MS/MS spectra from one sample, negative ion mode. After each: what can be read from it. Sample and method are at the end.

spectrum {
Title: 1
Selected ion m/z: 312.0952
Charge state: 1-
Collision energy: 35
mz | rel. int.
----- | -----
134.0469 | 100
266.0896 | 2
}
Likely Adenosine, Nc1ncnc2c1ncn2C1OC(CO)C(O)C1O (C10H13N5O4, [M+HCOO]-). Likely class: Purine nucleosides. (p = 0.82). Elutes at 3.8 min.
Annotated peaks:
- 134.0469 C5H4N5- deprotonated adenine
Possible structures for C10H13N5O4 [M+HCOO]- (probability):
- Adenosine, Nc1ncnc2c1ncn2C1OC(CO)C(O)C1O: 0.82
- other: 0.18

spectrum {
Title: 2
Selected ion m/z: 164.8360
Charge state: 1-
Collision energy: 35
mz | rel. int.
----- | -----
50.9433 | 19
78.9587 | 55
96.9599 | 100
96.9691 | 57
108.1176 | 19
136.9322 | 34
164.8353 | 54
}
Likely inorganic or metal-containing ion. (p = 0.80). Elutes at 4.1 min.

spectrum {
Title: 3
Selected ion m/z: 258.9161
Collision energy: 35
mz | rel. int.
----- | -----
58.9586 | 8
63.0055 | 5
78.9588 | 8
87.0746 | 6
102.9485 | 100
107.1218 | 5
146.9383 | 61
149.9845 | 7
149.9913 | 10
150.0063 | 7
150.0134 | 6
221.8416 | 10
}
Likely inorganic or metal-containing ion. (p = 0.80). Elutes at 4.1 min.

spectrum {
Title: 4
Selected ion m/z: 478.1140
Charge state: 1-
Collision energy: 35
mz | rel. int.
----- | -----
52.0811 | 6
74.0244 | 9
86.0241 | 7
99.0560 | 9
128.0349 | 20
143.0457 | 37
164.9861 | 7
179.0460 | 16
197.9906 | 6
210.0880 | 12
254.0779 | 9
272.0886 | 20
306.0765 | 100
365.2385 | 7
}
Candidate ion formulas, none certain: C17H24N3O11S- 0.29. Elutes at 4.1 min.

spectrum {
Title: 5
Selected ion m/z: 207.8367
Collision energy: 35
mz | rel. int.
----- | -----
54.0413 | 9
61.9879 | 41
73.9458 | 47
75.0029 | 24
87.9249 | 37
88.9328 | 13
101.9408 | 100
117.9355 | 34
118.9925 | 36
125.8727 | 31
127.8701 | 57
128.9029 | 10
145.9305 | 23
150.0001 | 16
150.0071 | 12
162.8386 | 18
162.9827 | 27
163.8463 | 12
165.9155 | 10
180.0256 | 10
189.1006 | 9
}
Likely inorganic or metal-containing ion. (p = 0.80) The spectrum may be mixed. Elutes at 4.2 min.

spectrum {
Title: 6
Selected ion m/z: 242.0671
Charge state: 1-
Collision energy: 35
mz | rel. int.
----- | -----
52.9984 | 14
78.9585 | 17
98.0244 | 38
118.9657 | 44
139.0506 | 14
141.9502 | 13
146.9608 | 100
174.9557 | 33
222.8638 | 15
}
Composition C10H12NO6-; not identified further. This ion alone may not settle the call. Some main peaks are unassigned, so the spectrum may be mixed. Elutes at 4.4 min.

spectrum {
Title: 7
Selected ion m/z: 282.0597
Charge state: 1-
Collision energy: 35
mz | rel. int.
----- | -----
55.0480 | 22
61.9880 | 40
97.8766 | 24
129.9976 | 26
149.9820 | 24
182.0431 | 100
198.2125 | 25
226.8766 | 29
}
Composition C10H13NNaO7-; not identified further. This ion alone may not settle the call. Elutes at 4.4 min.

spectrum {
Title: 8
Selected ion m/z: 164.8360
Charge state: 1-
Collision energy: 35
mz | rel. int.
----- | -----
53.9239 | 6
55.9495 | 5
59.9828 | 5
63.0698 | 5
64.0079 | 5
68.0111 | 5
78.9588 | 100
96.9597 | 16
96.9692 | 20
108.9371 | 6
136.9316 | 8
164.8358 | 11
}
Likely inorganic or metal-containing ion. (p = 0.80) The spectrum may be mixed. Elutes at 4.7 min.

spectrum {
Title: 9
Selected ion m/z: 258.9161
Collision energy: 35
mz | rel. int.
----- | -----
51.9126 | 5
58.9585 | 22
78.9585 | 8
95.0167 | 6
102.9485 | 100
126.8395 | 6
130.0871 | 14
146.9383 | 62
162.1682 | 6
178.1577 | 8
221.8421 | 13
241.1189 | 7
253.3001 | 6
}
Likely inorganic or metal-containing ion. (p = 0.80). Elutes at 4.9 min.

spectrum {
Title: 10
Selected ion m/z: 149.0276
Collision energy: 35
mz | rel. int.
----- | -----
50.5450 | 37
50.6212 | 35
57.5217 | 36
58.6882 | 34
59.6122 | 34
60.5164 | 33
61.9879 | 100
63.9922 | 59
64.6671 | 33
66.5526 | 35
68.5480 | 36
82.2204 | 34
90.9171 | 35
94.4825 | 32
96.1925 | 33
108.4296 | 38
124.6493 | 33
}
Best ion formula, uncertain: C5H9O3S-. A better scan would help confirm this. Some main peaks are unassigned, so the spectrum may be mixed. The spectrum may be mixed. Elutes at 5.3 min.

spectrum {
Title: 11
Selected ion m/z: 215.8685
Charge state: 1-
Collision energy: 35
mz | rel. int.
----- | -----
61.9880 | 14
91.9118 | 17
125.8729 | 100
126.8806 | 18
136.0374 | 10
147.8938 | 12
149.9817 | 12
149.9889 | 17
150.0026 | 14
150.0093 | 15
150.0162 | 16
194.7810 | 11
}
Likely inorganic or metal-containing ion. (p = 0.80). Elutes at 5.3 min.

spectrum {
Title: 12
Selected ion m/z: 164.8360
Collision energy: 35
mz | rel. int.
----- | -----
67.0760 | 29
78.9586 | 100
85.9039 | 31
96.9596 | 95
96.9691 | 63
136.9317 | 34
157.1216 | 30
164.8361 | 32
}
Likely inorganic or metal-containing ion. (p = 0.80) The spectrum may be mixed. Elutes at 5.5 min.

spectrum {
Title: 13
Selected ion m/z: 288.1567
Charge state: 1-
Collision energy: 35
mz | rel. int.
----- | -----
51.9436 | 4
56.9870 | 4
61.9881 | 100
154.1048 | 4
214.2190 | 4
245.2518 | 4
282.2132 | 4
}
Best ion formula, uncertain: C12H22N3O5-. (p = 0.71). Elutes at 5.6 min.

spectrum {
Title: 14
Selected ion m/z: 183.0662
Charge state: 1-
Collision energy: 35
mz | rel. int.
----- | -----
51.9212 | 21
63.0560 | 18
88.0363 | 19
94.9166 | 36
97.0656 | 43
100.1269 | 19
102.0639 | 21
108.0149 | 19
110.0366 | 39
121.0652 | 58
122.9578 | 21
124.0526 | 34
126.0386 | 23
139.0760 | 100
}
Best ion formula, uncertain: C9H11O4-. A better scan would help confirm this. (p = 0.86). Elutes at 6.1 min.
Annotated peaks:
- 139.0760 C8H11O2- (CO2 lost)
- 124.0526 C7H8O2-•
- 121.0652 C8H9O- (CH2O3 lost)
- 110.0366 C6H6O2-•
- 97.0656 C6H9O- (C3H2O3 lost)

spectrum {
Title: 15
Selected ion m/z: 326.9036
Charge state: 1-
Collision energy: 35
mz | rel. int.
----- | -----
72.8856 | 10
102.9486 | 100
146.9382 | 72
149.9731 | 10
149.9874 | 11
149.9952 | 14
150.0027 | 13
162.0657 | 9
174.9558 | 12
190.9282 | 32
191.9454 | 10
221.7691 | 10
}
Likely inorganic or metal-containing ion. (p = 0.80). Elutes at 6.5 min.

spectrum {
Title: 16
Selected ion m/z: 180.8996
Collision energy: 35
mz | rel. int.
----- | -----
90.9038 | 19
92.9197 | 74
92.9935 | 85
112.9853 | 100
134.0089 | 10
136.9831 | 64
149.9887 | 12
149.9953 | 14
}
Likely inorganic or metal-containing ion. (p = 0.80) The spectrum may be mixed. Elutes at 6.7 min.

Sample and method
Organism or sample type: Vibrio cholerae
MS platform: Thermo Fusion Orbitrap
Study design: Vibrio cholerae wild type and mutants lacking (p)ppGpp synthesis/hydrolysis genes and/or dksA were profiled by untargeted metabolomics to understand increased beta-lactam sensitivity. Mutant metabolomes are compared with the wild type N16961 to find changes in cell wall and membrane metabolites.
Strain: N16961 background
Material: bacterial cells
Genotype: wild type
Method: rp neg
Run details: sample source: Bacterial origin
Study: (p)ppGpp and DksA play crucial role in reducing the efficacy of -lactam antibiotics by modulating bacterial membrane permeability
